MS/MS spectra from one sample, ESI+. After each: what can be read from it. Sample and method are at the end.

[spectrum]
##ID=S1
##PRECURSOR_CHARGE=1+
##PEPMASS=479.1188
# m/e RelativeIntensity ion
317.1018 9999 C17H17O6+
318.1134 255
-> Ion formula C22H23O12+; adduct and structure open. This scan alone may not settle the call. It comes off at 39.1 min. CE 35.

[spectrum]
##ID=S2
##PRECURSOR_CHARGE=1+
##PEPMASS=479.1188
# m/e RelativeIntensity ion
317.0891 9999 C13H17O9+
318.0958 225
-> Ion formula C22H23O12+; adduct and structure open. This scan alone may not settle the call. It comes off at 39.1 min. CE 35.

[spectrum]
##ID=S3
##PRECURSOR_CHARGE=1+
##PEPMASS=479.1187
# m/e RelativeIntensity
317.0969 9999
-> Ion formula C22H23O12+; adduct and structure open. This scan alone may not settle the call. Much of the strong signal is not assigned to this ion. It comes off at 39.1 min. CE 35.

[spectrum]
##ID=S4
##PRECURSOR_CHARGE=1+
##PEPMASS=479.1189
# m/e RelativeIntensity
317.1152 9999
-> Ion formula C22H23O12+; adduct and structure open. This scan alone may not settle the call. It comes off at 39.1 min. CE 35.

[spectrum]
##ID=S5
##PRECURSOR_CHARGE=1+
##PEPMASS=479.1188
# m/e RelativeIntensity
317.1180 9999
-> Ion formula C22H23O12+; adduct and structure open. This scan alone may not settle the call. It comes off at 39.1 min. CE 35.

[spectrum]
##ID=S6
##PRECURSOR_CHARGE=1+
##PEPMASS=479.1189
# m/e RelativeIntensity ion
317.1045 9999 C17H17O6+
318.0069 306
-> Ion formula C22H23O12+; adduct and structure open. This scan alone may not settle the call. It comes off at 39.1 min. CE 35.

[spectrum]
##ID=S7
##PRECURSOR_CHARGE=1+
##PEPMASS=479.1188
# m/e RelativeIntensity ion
317.0520 9999 C12H13O10+
-> Ion formula C22H23O12+; adduct and structure open. This scan alone may not settle the call. It comes off at 39.2 min. CE 35.

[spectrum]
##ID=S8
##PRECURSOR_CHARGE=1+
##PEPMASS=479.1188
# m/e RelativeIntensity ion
317.0642 9999 C16H13O7+
318.0112 231
-> Ion formula C22H23O12+; adduct and structure open. This scan alone may not settle the call. It comes off at 39.2 min. CE 35.

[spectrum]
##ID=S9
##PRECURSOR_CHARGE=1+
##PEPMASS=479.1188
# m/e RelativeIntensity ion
317.0825 9999 C20H13O4+
317.9854 212
-> Ion formula C22H23O12+; adduct and structure open. This scan alone may not settle the call. It comes off at 39.2 min. CE 35.

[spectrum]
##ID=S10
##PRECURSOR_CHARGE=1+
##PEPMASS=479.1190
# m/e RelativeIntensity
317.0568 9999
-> Ion formula C22H23O12+; adduct and structure open. This scan alone may not settle the call. Much of the strong signal is not assigned to this ion. It comes off at 39.2 min. CE 35.

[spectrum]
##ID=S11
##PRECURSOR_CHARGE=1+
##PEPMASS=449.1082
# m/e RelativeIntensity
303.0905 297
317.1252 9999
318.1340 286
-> Tentative composition C21H21O11+. This scan alone may not settle the call. Much of the strong signal is not assigned to this ion. It comes off at 41.0 min. CE 35.

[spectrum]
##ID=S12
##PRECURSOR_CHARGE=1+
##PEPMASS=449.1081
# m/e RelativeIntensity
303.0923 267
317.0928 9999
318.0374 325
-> Tentative composition C21H21O11+. This scan alone may not settle the call. Much of the strong signal is not assigned to this ion. It comes off at 41.0 min. CE 35.

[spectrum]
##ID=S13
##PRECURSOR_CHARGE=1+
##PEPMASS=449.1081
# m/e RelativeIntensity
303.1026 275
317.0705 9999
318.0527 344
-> Tentative composition C21H21O11+. This scan alone may not settle the call. Much of the strong signal is not assigned to this ion. It comes off at 41.1 min. CE 35.

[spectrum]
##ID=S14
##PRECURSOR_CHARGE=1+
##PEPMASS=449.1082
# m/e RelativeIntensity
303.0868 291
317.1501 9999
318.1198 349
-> Tentative composition C21H21O11+. This scan alone may not settle the call. Much of the strong signal is not assigned to this ion. It comes off at 41.1 min. CE 35.

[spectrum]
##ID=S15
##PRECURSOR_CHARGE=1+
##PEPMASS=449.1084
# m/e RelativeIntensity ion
303.0660 359
317.0653 9999 C16H13O7+
318.1072 201
-> Likely formula C21H21O11 ([M]+, ion C21H21O11+). It comes off at 41.1 min. CE 35.
Chance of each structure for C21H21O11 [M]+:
  COc1cc(-c2[o+]c3cc(O)cc(O)c3cc2OC2OCC(O)C(O)C2O)cc(O)c1O, p=0.43
  something else, p=0.57

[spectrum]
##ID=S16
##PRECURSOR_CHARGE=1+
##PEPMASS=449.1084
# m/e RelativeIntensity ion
303.2165 376
317.1366 9999 C18H21O5+
318.1578 319
-> Tentative composition C21H21O11+. This scan alone may not settle the call. It comes off at 41.1 min. CE 35.
Chance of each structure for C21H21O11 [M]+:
  COc1cc(-c2[o+]c3cc(O)cc(O)c3cc2OC2OCC(O)C(O)C2O)cc(O)c1O, p=0.27
  something else, p=0.73

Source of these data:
Listed for the study as a whole: Lotus japonicus, blank sample
Instrument: LTQ-FT (Thermo Fisher Scientific)
This injection: ecotype: MG-20; organism: Lotus japonicus; tissue: flower
Study: Lotus japonicus flower metabolite analysis
